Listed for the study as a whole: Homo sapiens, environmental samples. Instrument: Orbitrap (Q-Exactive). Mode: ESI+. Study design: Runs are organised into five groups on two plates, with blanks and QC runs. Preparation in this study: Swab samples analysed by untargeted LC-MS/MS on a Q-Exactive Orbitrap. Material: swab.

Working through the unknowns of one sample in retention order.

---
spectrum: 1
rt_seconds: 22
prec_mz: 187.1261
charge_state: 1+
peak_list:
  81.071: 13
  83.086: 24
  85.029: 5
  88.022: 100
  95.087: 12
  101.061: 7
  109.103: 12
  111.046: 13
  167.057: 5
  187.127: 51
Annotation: Likely formula C9H18N2S ([M+H]+, ion C9H19N2S+). A better scan would help confirm this.
Peaks: 83.086 C6H11+; 88.022 C3H6NS+ loss of C6H13N; 187.127 C9H19N2S+ (precursor)
Structure candidates for C9H18N2S [M+H]+, most likely first: 0.21 3-cyclohexyl-1,1-dimethylthiourea, CN(C)C(=S)NC1CCCCC1; 0.03 3-butyl-2,3,6,7-tetrahydro-1,4-thiazepin-5-amine, CCCCC1CSCCC(N)=N1; 0.76 none of these

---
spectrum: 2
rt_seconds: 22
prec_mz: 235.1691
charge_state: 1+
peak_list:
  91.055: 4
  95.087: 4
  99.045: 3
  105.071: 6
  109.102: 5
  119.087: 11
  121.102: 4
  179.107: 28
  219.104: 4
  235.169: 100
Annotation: The ion is C15H23O2+. A better scan would help confirm this.

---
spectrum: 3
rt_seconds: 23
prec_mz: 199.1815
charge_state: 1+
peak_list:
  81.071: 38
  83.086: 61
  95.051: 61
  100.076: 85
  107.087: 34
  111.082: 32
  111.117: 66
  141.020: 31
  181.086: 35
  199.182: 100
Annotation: Tentative composition C11H23N2O+. This ion alone may not settle the call.

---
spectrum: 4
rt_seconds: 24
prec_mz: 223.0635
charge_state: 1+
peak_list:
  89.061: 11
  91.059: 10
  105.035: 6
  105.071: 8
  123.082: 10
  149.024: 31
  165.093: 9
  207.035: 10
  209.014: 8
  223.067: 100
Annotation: Likely inorganic or metal-containing ion. A better scan would help confirm this.

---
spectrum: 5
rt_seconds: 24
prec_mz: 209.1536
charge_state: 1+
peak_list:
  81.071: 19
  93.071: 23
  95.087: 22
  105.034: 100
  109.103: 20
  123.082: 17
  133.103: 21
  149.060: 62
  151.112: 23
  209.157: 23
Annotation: The ion is C13H21O2+. Some main peaks are unassigned, so the spectrum may be mixed.

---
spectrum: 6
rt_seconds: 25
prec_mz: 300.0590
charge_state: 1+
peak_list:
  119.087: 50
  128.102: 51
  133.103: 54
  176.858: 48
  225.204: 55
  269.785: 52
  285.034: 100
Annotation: Likely siloxane background ion. A better scan would help confirm this.

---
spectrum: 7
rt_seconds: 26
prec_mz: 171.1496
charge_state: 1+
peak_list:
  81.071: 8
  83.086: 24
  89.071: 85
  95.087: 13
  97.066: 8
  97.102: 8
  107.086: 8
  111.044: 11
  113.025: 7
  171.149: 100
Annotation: Likely formula C9H18N2O ([M+H]+, ion C9H19N2O+).
Peaks: 83.086 C6H11+ loss of C3H8N2O; 89.071 C3H9N2O+ loss of C6H10; 97.102 C7H13+ loss of C2H6N2O; 107.086 C8H11+ loss of CH8N2O; 171.149 C9H19N2O+ (precursor)
Structure candidates for C9H18N2O [M+H]+, most likely first: 0.24 3-Cyclohexyl-1,1-dimethylurea, CN(C)C(=O)NC1CCCCC1; 0.05 1-Cyclohexyl-3-ethylurea, CCNC(=O)NC1CCCCC1; 0.71 none of these

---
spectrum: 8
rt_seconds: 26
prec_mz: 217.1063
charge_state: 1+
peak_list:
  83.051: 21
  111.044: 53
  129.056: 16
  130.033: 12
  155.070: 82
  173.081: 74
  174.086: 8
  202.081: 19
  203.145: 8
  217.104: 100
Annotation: Candidate ion formulas, none certain: C10H17O5+ (34% of fragment height). Top candidate: [M+H]+ of C10H16O5. Under C10H17O5+: peaks explained: 173.081 C8H13O4+, 155.070 C8H11O3+, 111.044 C6H7O2+.

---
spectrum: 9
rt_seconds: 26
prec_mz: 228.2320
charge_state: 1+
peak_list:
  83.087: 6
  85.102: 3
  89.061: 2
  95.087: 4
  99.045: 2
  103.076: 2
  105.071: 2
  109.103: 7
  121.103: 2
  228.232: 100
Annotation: Tentative composition C14H30NO+. A better scan would help confirm this.

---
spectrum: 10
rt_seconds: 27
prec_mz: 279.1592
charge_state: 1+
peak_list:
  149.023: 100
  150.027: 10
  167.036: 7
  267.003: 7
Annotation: [M+H]+ of C16H22O4; a weak lead is Dibutyl phthalate, CCCCOC(=O)c1ccccc1C(=O)OCCCC or something close to it. Likely class: Benzene and substituted derivatives. A better scan would help confirm this.
Peaks: 149.023 C8H5O3+
Structure candidates for C16H22O4 [M+H]+, most likely first: 0.58 Dibutyl phthalate, CCCCOC(=O)c1ccccc1C(=O)OCCCC; 0.10 Diisobutyl phthalate, CC(C)COC(=O)c1ccccc1C(=O)OCC(C)C; 0.32 none of these

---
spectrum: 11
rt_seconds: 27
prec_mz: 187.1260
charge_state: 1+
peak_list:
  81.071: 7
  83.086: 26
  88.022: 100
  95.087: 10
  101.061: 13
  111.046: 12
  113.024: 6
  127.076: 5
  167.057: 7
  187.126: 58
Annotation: Likely 3-cyclohexyl-1,1-dimethylthiourea, CN(C)C(=S)NC1CCCCC1 (C9H18N2S, [M+H]+). A better scan would help confirm this.
Peaks: 83.086 C6H11+; 88.022 C3H6NS+ loss of C6H13N; 95.087 C7H11+ loss of C2H8N2S; 187.126 C9H19N2S+ (precursor)
Structure candidates for C9H18N2S [M+H]+, most likely first: 0.71 3-cyclohexyl-1,1-dimethylthiourea, CN(C)C(=S)NC1CCCCC1; 0.29 none of these

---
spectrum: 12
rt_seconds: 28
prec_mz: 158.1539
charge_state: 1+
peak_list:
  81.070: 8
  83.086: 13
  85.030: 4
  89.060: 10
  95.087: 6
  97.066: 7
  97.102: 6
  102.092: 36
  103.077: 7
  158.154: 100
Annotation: Likely formula C9H19NO ([M+H]+, ion C9H20NO+).
Peaks: 81.070 C6H9+ loss of C3H11NO; 83.086 C6H11+ loss of C3H9NO; 102.092 C5H12NO+ loss of C4H8; 158.154 C9H20NO+ (precursor)

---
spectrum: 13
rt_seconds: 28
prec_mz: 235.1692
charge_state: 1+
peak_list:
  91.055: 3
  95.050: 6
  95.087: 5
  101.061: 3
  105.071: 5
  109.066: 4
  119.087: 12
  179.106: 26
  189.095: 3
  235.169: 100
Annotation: Likely 3,5-Ditert-butyl-4-hydroxybenzaldehyde, CC(C)(C)c1cc(C=O)cc(C(C)(C)C)c1O (C15H22O2, [M+H]+).

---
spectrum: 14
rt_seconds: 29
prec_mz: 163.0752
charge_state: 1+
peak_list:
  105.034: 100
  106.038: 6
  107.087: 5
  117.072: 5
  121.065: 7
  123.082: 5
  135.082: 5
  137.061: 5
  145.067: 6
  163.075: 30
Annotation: Likely formula C10H10O2 ([M+H]+, ion C10H11O2+). A better scan would help confirm this.
Peaks: 105.034 C7H5O+ loss of C3H6O; 121.065 C8H9O+ loss of C2H2O; 163.075 C10H11O2+ (precursor)
Structure candidates for C10H10O2 [M+H]+, most likely first: 0.30 Benzoylacetone, CC(=O)CC(=O)c1ccccc1; 0.23 Allyl benzoate, C=CCOC(=O)c1ccccc1; 0.12 cyclopropyl benzoate, O=C(OC1CC1)c1ccccc1; 0.35 none of these

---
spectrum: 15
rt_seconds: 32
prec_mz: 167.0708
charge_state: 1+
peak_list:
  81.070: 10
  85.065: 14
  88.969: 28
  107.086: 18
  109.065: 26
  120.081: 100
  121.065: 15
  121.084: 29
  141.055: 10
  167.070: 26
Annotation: Mass differences fit CH2O2 to 121.065. By mass alone: 121.065 C8H9O+, 109.065 C7H9O+, 107.086 C8H11+, 85.065 C5H9O+, 81.070 C6H9+.

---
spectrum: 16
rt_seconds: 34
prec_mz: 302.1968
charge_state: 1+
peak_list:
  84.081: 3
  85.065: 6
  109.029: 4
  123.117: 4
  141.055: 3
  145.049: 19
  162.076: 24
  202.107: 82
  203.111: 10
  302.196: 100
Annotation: Likely CC1(C)CC(O)CC(C)(C)N1CCOC(=O)CCC(=O)O (C15H27NO5, [M+H]+).
Peaks: 84.081 C5H10N+ tetrahydropyridinium (piperidine type); 85.065 C5H9O+; 109.029 C6H5O2+; 123.117 C9H15+; 141.055 C7H9O3+; 145.049 C6H9O4+; 162.076 C6H12NO4+; 202.107 C9H16NO4+; 302.196 C15H28NO5+ (precursor)
Structure candidates for C15H27NO5 [M+H]+, most likely first: 0.71 CC1(C)CC(O)CC(C)(C)N1CCOC(=O)CCC(=O)O; 0.29 none of these

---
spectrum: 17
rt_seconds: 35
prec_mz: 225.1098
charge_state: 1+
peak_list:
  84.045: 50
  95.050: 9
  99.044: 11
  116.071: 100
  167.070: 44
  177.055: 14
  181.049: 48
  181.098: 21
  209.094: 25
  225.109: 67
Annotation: Tentative composition C10H18NaO4+. A better scan would help confirm this. Some main peaks are unassigned, so the spectrum may be mixed.

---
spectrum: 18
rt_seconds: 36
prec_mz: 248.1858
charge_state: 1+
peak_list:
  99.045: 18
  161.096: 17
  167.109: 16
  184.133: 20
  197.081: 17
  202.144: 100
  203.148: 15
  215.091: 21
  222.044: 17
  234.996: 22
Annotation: Tentative composition C12H26NO4+. A better scan would help confirm this.

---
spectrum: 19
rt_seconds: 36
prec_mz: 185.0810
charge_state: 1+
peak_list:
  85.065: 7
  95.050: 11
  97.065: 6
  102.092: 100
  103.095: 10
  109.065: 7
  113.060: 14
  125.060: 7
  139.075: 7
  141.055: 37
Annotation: Likely formula C9H12O4 ([M+H]+, ion C9H13O4+). Some main peaks are unassigned, so the spectrum may be mixed.

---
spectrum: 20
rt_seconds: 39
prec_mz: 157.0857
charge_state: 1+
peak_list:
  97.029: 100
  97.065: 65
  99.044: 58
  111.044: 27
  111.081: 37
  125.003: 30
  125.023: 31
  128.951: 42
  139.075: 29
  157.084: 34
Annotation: Likely formula C8H12O3 ([M+H]+, ion C8H13O3+). A better scan would help confirm this.
Peaks: 97.029 C5H5O2+ loss of C3H8O; 97.065 C6H9O+ loss of C2H4O2; 99.044 C5H7O2+ loss of C3H6O; 111.044 C6H7O2+ loss of C2H6O; 111.081 C7H11O+ loss of CH2O2; 139.075 C8H11O2+ loss of H2O

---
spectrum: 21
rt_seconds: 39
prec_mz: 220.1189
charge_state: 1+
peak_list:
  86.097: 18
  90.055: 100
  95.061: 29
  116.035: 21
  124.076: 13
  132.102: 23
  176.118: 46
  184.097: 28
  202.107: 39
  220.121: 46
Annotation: Tentatively pantothenic acid, CC(C)(CO)C(O)C(=O)NCCC(=O)O (C9H17NO5, [M+H]+).
Peaks: 86.097 C5H12N+; 90.055 C3H8NO2+; 116.035 C4H6NO3+; 124.076 C7H10NO+ loss of C2H8O4; 132.102 C6H14NO2+ loss of C3H4O3; 184.097 C9H14NO3+ loss of 2 H2O; 202.107 C9H16NO4+ loss of H2O; 220.121 C9H18NO5+ (precursor)
Structure candidates for C9H17NO5 [M+H]+, most likely first: 0.53 pantothenic acid, CC(C)(CO)C(O)C(=O)NCCC(=O)O; 0.09 3-[(3,5-dihydroxy-3-methylpentanoyl)amino]propanoic acid, CC(O)(CCO)CC(=O)NCCC(=O)O; 0.06 3-[(2,4-dihydroxy-4-methylpentanoyl)amino]propanoic acid, CC(C)(O)CC(O)C(=O)NCCC(=O)O; 0.32 none of these

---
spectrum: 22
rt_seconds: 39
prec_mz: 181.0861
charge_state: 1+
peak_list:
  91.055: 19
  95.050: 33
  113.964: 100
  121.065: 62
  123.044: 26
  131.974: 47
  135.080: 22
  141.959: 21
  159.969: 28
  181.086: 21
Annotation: Tentative composition C10H13O3+.
Peaks: 91.055 C7H7+ loss of C3H6O3; 95.050 C6H7O+ loss of C4H6O2; 121.065 C8H9O+ loss of C2H4O2; 123.044 C7H7O2+ loss of C3H6O; 135.080 C9H11O+ loss of CH2O2; 181.086 C10H13O3+ (precursor)

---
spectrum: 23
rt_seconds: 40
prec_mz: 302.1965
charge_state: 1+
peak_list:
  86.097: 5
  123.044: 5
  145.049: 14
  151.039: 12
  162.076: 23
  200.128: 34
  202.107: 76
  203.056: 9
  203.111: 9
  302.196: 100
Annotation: Tentatively CC1(C)CC(OC(=O)CCC(=O)O)CC(C)(C)N1CCO (C15H27NO5, [M+H]+). A better scan would help confirm this.
Peaks: 86.097 C5H12N+; 123.044 C7H7O2+; 145.049 C6H9O4+; 151.039 C8H7O3+; 162.076 C6H12NO4+; 200.128 C10H18NO3+; 202.107 C9H16NO4+; 302.196 C15H28NO5+ (precursor)
Structure candidates for C15H27NO5 [M+H]+, most likely first: 0.65 CC1(C)CC(OC(=O)CCC(=O)O)CC(C)(C)N1CCO; 0.35 none of these

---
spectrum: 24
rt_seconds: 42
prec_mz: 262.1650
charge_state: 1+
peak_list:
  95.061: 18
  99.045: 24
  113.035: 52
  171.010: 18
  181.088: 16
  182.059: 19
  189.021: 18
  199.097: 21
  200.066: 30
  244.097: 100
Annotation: Tentative composition C12H24NO5+. A better scan would help confirm this. Some main peaks are unassigned, so the spectrum may be mixed.

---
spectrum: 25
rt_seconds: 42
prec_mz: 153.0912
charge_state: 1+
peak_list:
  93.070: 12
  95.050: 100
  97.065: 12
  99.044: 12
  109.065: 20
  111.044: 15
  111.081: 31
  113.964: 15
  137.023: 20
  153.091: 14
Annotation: Likely formula C9H12O2 ([M+H]+, ion C9H13O2+).
Peaks: 93.070 C7H9+ loss of C2H4O2; 95.050 C6H7O+ loss of C3H6O; 97.065 C6H9O+ loss of C3H4O; 99.044 C5H7O2+ loss of C4H6; 109.065 C7H9O+ loss of C2H4O; 111.044 C6H7O2+ loss of C3H6; 111.081 C7H11O+ loss of C2H2O; 153.091 C9H13O2+ (precursor)

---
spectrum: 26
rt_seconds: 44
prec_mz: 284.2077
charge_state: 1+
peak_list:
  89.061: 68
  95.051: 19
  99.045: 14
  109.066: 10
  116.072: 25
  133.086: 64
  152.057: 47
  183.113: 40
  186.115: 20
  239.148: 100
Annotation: The ion is C12H30NO6+. A better scan would help confirm this.

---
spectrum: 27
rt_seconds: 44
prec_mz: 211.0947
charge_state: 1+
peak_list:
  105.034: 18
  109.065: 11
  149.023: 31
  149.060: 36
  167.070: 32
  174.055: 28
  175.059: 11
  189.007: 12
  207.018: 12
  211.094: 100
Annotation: Tentative composition C9H16NaO4+. A better scan would help confirm this.

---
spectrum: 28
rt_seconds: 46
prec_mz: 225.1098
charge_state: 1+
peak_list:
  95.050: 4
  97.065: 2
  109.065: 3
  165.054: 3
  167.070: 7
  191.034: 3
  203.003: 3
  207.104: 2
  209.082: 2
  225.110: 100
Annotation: Likely formula C10H18O4 ([M+Na]+, ion C10H18NaO4+).

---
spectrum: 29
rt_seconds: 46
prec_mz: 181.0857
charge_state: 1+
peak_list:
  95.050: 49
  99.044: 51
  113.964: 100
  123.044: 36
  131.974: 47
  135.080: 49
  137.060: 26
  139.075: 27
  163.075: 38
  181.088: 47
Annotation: Tentative composition C10H13O3+.
Peaks: 95.050 C6H7O+ loss of C4H6O2; 99.044 C5H7O2+ loss of C5H6O; 123.044 C7H7O2+ loss of C3H6O; 135.080 C9H11O+ loss of CH2O2; 137.060 C8H9O2+ loss of C2H4O; 139.075 C8H11O2+ loss of C2H2O; 163.075 C10H11O2+ loss of H2O; 181.088 C10H13O3+ (precursor)

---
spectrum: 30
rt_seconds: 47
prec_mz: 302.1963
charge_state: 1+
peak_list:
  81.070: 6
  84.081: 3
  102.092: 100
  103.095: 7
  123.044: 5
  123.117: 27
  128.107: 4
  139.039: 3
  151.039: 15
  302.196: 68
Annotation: Likely CC1(C)CC(OC(=O)CCC(=O)O)CC(C)(C)N1CCO (C15H27NO5, [M+H]+).
Peaks: 81.070 C6H9+; 102.092 C5H12NO+; 123.044 C7H7O2+; 123.117 C9H15+; 151.039 C8H7O3+; 302.196 C15H28NO5+ (precursor)
Structure candidates for C15H27NO5 [M+H]+, most likely first: 0.71 CC1(C)CC(OC(=O)CCC(=O)O)CC(C)(C)N1CCO; 0.29 none of these
